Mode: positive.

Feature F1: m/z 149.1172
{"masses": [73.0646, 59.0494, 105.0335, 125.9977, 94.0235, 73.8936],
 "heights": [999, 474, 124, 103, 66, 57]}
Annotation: Fragments with one fitting formula: 73.0646 C4H9O+, 59.0494 C3H7O+. It comes off at 21.1 min.

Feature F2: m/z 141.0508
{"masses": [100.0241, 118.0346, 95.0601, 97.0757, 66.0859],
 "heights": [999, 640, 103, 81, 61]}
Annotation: No annotation. It comes off at 21.4 min.

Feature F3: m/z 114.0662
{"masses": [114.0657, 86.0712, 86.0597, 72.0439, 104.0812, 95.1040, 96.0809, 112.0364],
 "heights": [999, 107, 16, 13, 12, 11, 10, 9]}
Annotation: Fragments with one fitting formula: 86.0712 C3H8N3+, 86.0597 C4H8NO+. It comes off at 21.3 min.

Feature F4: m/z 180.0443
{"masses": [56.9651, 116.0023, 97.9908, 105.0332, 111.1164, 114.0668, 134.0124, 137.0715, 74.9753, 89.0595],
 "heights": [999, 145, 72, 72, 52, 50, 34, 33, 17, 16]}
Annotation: Reads as calcium adduct ion (CaC6H10N3O+). It comes off at 21.3 min.

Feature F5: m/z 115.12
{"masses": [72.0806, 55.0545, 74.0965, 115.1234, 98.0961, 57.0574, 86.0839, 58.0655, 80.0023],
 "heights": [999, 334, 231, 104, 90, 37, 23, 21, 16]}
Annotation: No annotation. It comes off at 21.4 min.

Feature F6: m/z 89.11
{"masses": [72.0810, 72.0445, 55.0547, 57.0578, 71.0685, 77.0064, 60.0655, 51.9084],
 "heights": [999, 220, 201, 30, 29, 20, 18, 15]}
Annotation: Unassigned. It comes off at 21.2 min.

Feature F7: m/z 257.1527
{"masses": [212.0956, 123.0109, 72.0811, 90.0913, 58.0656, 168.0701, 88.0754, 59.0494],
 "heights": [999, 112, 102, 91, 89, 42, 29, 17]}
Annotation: Fragments with one fitting formula: 90.0913 C4H12NO+, 72.0811 C4H10N+, 58.0656 C3H8N+. It comes off at 21.1 min.

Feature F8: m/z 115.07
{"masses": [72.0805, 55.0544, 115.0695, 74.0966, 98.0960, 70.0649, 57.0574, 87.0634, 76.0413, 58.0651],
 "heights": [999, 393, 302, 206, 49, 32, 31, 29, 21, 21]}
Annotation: Unknown. It comes off at 21.2 min.

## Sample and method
Species: Homo sapiens
Acquired on: Q Exactive
Preparation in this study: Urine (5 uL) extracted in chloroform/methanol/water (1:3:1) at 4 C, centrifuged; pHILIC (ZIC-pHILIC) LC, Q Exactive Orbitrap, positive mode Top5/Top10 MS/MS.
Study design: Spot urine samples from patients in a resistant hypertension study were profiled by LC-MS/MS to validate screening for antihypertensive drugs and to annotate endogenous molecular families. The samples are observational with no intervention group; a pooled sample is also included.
Method: pHILIC, Q Exactive, positive mode MS/MS
Material: urine
Smoking: ExSmoker
Clinical group: resistant hypertension patients
Extract: chloroform/methanol/water (1:3:1)
Data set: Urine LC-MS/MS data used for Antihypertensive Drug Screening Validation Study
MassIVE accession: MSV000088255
